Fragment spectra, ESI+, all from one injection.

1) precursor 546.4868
67.0542 17 "C5H7+"; 69.0698 37 "C5H9+"; 79.0541 17 "C6H7+"; 81.0697 29 "C6H9+"; 83.0853 23 "C6H11+"; 95.0853 34 "C7H11+"; 97.1009 19 "C7H13+"; 105.0696 19 "C8H9+"; 109.1009 18 "C8H13+"; 133.1008 19 "C10H13+"; 252.2315 63 "C16H30NO+"; 259.2412 17 "C19H31+"; 276.2677 100 "C19H34N+"; 528.4761 16 "C35H62NO2+ (H2O lost)"
Identity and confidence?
Tentatively the lipid Cer 35:3;O3 (C35H65NO4, [M+H-H2O]+). RT = 608 s

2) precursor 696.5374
57.0700 23 "C4H9+"; 67.0542 74 "C5H7+"; 71.0854 20 "C5H11+"; 81.0697 51 "C6H9+"; 83.0852 20 "C6H11+"; 93.0696 27 "C7H9+"; 95.0853 29 "C7H11+"; 107.0853 18 "C8H11+"; 109.1009 100 "C8H13+"; 149.1320 30 "C11H17+"; 173.1167 31 "C9H17O3+"; 423.2727 97 "C24H39O6+"; 467.3713 52 "C28H51O5+"; 507.4032 53 "C31H55O5+"
What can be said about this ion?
Best ion formula, uncertain: C40H74NO8+. RT = 609 s

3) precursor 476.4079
57.0700 18 "C4H9+"; 71.0854 15 "C5H11+"; 85.1010 9 "C6H13+"; 95.0855 9 "C7H11+"; 151.0751 16 "C9H11O2+"; 165.0541 10 "C9H9O3+"; 165.0903 9 "C10H13O2+"; 167.0699 100 "C9H11O3+"; 189.0906 8 "C12H13O2+"; 193.0854 13 "C11H13O3+"; 203.1059 10 "C13H15O2+"; 207.1011 19 "C12H15O3+"; 431.3504 84 "C28H47O3+ (C2H7N lost)"; 432.3542 15
Identity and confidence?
Best ion formula, uncertain: C30H54NO3+. The call may need more than this one scan. RT = 609 s

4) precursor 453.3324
57.0701 6 "C4H9+"; 86.0598 9; 89.0595 19; 145.1218 14 "C8H17O2+"; 155.0699 18 "C8H11O3+"; 163.1327 17 "C8H19O3+"; 187.0361 100 "C9H8NaO3+"; 217.1068 6; 228.0619 9; 317.1945 7; 412.1552 47; 413.1586 9; 444.1448 7; 453.3339 31 "precursor"
Identity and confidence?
C28H46NaO3+; most likely C28H46O3 as [M+Na]+. No structure assigned. This ion alone may not settle the call. RT = 610 s

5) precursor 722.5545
67.0542 76 "C5H7+"; 69.0698 22 "C5H9+"; 81.0697 54 "C6H9+"; 83.0853 32 "C6H11+"; 93.0697 34 "C7H9+"; 95.0853 34 "C7H11+"; 107.0853 22 "C8H11+"; 109.1009 94 "C8H13+"; 121.1009 23; 149.1321 39 "C11H17+"; 173.1168 33 "C9H17O3+"; 423.2729 100 "C24H39O6+"; 493.3874 69 "C30H53O5+"; 533.4185 73 "C33H57O5+"
Best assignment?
Best ion formula, uncertain: C42H76NO8+. RT = 610 s

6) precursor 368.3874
57.0700 1 "C4H9+"; 71.0855 1 "C5H11+"; 74.0962 1 "C4H12N+"; 130.1587 11 "C8H20N+"; 131.1622 1; 173.1319 1; 256.2627 1 "C16H34NO+"; 312.3250 5 "C20H42NO+ (C4H8 lost)"; 313.3289 1; 368.3871 100 "precursor"
Best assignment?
Tentatively N,N-dibutylhexadecanamide, CCCCCCCCCCCCCCCC(=O)N(CCCC)CCCC or a related isomer (C24H49NO, [M+H]+). RT = 611 s.
Candidates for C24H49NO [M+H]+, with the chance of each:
  N,N-dibutylhexadecanamide, CCCCCCCCCCCCCCCC(=O)N(CCCC)CCCC 51%
  something else 49%

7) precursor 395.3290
57.0700 13 "C4H9+"; 69.0698 62 "C5H9+"; 83.0853 18 "C6H11+"; 143.0853 20 "C11H11+"; 170.1178 12; 182.1171 100; 183.1206 27; 213.1634 30 "C16H21+"; 214.1670 11; 225.1631 19 "C17H21+"; 226.1667 10; 251.1793 12 "C19H23+"; 269.1871 13; 395.3286 28 "precursor"
What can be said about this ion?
Composition C28H43O+; not identified further. RT = 613 s.
Candidates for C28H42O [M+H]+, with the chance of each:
  CC(C)C(C)C=CC(C)C1CC=C2C3=C(CCC21C)C1(C)CCC(O)CC1=CC3 31%
  something else 69%

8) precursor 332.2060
95.0853 63 "C7H11+"; 107.0852 60 "C8H11+"; 109.1008 56 "C8H13+"; 133.1008 56 "C10H13+"; 135.1164 81 "C10H15+"; 163.1474 55 "C12H19+"; 191.1793 55 "C14H23+"; 211.1459 94; 223.1482 100; 224.1543 61; 277.1950 51; 295.2037 92; 296.2074 56; 313.2144 81
Best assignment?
Best ion formula, uncertain: C16H30NO6+. This scan alone may not settle the call. RT = 614 s

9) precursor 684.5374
57.0701 12 "C4H9+"; 60.0445 11; 67.0542 47 "C5H7+"; 71.0854 12 "C5H11+"; 81.0697 10 "C6H9+"; 95.0853 14 "C7H11+"; 103.0386 13 "C4H7O3+"; 109.1009 100 "C8H13+"; 119.0853 9 "C9H11+"; 155.1062 9 "C9H15O2+"; 173.1168 34 "C9H17O3+"; 383.2414 60 "C21H35O6+"; 495.4029 55 "C30H55O5+"; 496.4057 9
Identity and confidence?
Best ion formula, uncertain: C39H74NO8+. RT = 615 s

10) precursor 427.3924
69.0698 29 "C5H9+"; 81.0697 55 "C6H9+"; 95.0854 65 "C7H11+"; 107.0853 34 "C8H11+"; 109.1009 72 "C8H13+"; 121.1009 36; 123.1163 35 "C9H15+"; 135.1169 39 "C10H15+"; 149.1321 30 "C11H17+"; 161.1320 59 "C12H17+"; 214.1068 100; 349.2513 44; 367.2628 42; 410.2660 33
Annotation?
Composition C30H51O+; not identified further. RT = 616 s.
Candidates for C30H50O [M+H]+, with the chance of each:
  obtusifoliol, C=C(CCC(C)C1CCC2(C)C3=C(CCC12C)C1(C)CCC(O)C(C)C1CC3)C(C)C 10%
  Friedelin, CC1C(=O)CCC2C1(C)CCC1C2(C)CCC2(C)C3CC(C)(C)CCC3(C)CCC12C 6%
  3-Epilupeol, C=C(C)C1CCC2(C)CCC3(C)C(CCC4C5(C)CCC(O)C(C)(C)C5CCC43C)C12 5%
  something else 79%

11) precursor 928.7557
67.0542 85 "C5H7+"; 69.0698 37 "C5H9+"; 81.0697 100 "C6H9+"; 93.0696 47 "C7H9+"; 95.0853 98 "C7H11+"; 107.0854 36 "C8H11+"; 109.1009 53 "C8H13+"; 121.1009 41; 135.1163 29 "C10H15+"; 277.2149 35 "C18H29O2+"; 293.2122 50 "C21H27N+•"; 412.1557 32; 599.5011 44 "C39H67O4+"; 613.4803 51 "C39H65O5+"
Best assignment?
Best ion formula, uncertain: C57H102NO8+. RT = 616 s

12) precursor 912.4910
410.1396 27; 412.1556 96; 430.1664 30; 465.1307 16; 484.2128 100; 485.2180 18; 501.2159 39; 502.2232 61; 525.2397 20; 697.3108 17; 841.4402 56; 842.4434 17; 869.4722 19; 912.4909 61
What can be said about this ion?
Not annotated. RT = 617 s

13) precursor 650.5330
67.0542 57 "C5H7+"; 69.0698 36 "C5H9+"; 81.0697 79 "C6H9+"; 83.0854 20 "C6H11+"; 93.0699 26 "C7H9+"; 95.0853 81 "C7H11+"; 107.0854 22 "C8H11+"; 109.1009 41 "C8H13+"; 121.1009 25; 279.2312 19 "C18H31O2+"; 337.2724 100 "C21H37O3+"; 353.2674 42 "C21H37O4+"; 609.2988 32; 615.4976 31 "C39H67O5+ (H2O + NH3 lost)"
Best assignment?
Best ion formula, uncertain: C39H72NO6+. RT = 619 s

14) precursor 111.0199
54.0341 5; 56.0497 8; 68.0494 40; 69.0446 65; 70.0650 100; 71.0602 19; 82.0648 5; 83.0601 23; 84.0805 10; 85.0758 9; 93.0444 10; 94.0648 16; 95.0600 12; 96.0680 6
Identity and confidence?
Unknown. RT = 620 s

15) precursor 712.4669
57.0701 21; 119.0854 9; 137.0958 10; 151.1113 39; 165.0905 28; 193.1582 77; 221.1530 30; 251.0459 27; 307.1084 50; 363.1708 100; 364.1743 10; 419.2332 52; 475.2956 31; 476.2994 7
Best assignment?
Formula candidates: C42H67NO6P+ 0.17. Fragments with one fitting formula: 151.1113 C10H15O+, 137.0958 C9H13O+, 119.0854 C9H11+, 57.0701 C4H9+. RT = 620 s

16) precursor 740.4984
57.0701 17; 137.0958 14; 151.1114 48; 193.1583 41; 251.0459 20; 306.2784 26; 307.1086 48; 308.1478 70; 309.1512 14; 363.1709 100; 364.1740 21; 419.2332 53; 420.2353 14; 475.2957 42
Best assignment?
Formula candidates: C44H71NO6P+ 0.22. Fragments with one fitting formula: 151.1114 C10H15O+, 137.0958 C9H13O+, 57.0701 C4H9+. RT = 620 s

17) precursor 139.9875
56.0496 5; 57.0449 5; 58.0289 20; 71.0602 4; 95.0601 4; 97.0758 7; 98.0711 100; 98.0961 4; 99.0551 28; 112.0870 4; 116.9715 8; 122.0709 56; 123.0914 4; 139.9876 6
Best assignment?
Unassigned. RT = 621 s

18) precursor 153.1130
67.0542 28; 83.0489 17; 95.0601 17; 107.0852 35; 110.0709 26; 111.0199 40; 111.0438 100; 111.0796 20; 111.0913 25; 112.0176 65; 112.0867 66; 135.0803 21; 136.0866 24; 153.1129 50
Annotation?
Composition C7H13N4+; not identified further. RT = 621 s

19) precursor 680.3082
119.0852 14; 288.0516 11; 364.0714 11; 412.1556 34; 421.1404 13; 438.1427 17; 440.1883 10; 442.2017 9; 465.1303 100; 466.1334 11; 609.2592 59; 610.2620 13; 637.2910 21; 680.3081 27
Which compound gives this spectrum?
Fragments with one fitting formula: 119.0852 C9H11+. RT = 622 s

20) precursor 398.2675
70.0136 10; 95.0855 10 "C7H11+"; 156.1013 14 "C8H14NO2+"; 168.1016 74 "C9H14NO2+"; 182.1170 15 "C10H16NO2+"; 200.0913 100; 201.1628 10 "C15H21+"; 213.1629 17 "C16H21+"; 214.1067 34; 217.1950 10 "C16H25+"; 225.1644 10; 231.1734 10 "C16H23O+"; 380.2572 31 "C25H34NO2+ (H2O lost)"; 398.2682 67 "precursor"
What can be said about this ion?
Best ion formula, uncertain: C25H36NO3+. RT = 623 s.
Candidates, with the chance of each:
  CC1CC(C)C2C(C=CC(C3(C)OC3C)C2C(=O)C2=C(O)C(C(C)C)N(C)C2=O)C1 as [M+H-H2O]+ 14%
  CC=C(C)C1C(C)=CC2C=CCC(C)C2C1C(O)=C1C(=O)C(C(C)C)N(C)C1=O as [M+H]+ (in silico) 4%
  something else 82%

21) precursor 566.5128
56.0497 15 "C3H6N+"; 60.0445 12 "C2H6NO+"; 69.0698 17 "C5H9+"; 79.0542 10 "C6H7+"; 81.0697 9 "C6H9+"; 83.0854 10 "C6H11+"; 95.0853 13 "C7H11+"; 96.0805 15 "C6H10N+"; 133.1010 11 "C10H13+"; 184.1691 24 "C11H22NO+"; 259.2415 16 "C19H31+"; 272.2576 10 "C16H34NO2+"; 276.2677 100 "C19H34N+"; 294.2786 10 "C19H36NO+"
What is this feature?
Likely the lipid Cer 35:2;O3 (C35H67NO4, [M+H]+). RT = 623 s

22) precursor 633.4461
67.0541 2 "C5H7+"; 69.0697 3 "C5H9+"; 81.0696 2 "C6H9+"; 83.0852 2 "C6H11+"; 93.0695 2 "C7H9+"; 163.0360 7 "C7H8NaO3+"; 262.1068 2; 277.2156 7 "C18H29O2+"; 339.2883 3 "C21H39O3+"; 351.2513 2 "C21H35O4+"; 493.4001 38 "C32H54NaO2+"; 494.4031 6; 615.4974 4; 633.4460 100 "precursor"
Identity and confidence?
Best ion formula, uncertain: C39H62NaO5+. This scan alone may not settle the call. RT = 624 s

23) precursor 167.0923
79.0540 14; 81.0696 6; 93.0697 9; 97.0646 6; 109.0758 5 "C6H9N2+ (CH2N2O lost)"; 111.0438 7; 121.1009 16; 124.0867 18 "C6H10N3+ (HNCO lost)"; 125.0596 18; 125.0818 100 "C5H9N4+ (C2H2O lost)"; 126.0856 3; 149.0961 7; 150.1021 6; 167.0923 12 "precursor"
Annotation?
C7H11N4O+; most likely C7H10N4O as [M+H]+. No structure assigned. RT = 626 s

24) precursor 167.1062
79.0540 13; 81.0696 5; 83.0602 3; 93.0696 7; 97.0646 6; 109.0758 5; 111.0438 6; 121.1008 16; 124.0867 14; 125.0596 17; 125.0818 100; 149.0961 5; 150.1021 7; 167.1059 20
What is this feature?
C10H15O2+; most likely C10H14O2 as [M+H]+. No structure assigned. Much of the strong signal is not assigned to this ion. RT = 626 s

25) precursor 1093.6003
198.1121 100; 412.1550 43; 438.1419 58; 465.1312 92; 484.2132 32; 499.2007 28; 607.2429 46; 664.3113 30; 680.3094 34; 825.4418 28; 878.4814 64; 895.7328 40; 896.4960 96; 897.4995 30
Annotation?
Unassigned. RT = 627 s

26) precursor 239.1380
115.0387 3; 125.0230 6 "C6H5O3+"; 125.0594 4 "C7H9O2+"; 137.0594 5 "C8H9O2+"; 139.0387 5 "C7H7O3+"; 139.0751 3; 142.0495 6 "C6H8NO3+ (C6H11N lost)"; 153.0905 15 "C9H13O2+ (C3H6N2O lost)"; 180.1015 5 "C10H14NO2+ (C2H5NO lost)"; 181.0854 8 "C10H13O3+ (C2H6N2 lost)"; 197.0804 11; 198.0827 3; 198.1120 100 "C10H16NO3+ (C2H3N lost)"; 199.1152 5
Annotation?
Best ion formula, uncertain: C12H19N2O3+. RT = 627 s

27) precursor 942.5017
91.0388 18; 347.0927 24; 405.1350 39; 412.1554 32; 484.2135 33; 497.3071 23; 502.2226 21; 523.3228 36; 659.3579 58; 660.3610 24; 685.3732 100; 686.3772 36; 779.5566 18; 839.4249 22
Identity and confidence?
Fragments with one fitting formula: 91.0388 C3H7O3+. RT = 629 s

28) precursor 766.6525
57.0700 25 "C4H9+"; 67.0542 57 "C5H7+"; 69.0698 24 "C5H9+"; 71.0853 21 "C5H11+"; 81.0697 37 "C6H9+"; 83.0853 34 "C6H11+"; 95.0853 41 "C7H11+"; 97.1010 16 "C7H13+"; 109.1009 97 "C8H13+"; 173.1170 26 "C9H17O3+"; 467.3715 55 "C28H51O5+"; 493.3874 100 "C30H53O5+"; 494.3910 21; 577.5165 50 "C37H69O4+"
Best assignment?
Best ion formula, uncertain: C46H88NO7+. RT = 632 s

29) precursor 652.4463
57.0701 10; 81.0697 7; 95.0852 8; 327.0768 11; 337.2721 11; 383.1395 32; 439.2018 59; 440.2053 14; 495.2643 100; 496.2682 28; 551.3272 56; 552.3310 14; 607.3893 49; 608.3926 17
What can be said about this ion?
Losses from the precursor: C2H7N to 607.3893. Fragments with one fitting formula: 95.0852 C7H11+, 81.0697 C6H9+, 57.0701 C4H9+. RT = 633 s

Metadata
Sample origin: Alternaria
MS platform: Q Exactive
Method: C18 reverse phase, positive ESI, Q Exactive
Material: fungal culture extract
Time: 3 weeks
Extract: ethyl acetate
Dataset: Chemical and Genetic Fungal Diversity
Keywords: LCMS, ALTERNARIA
Accession: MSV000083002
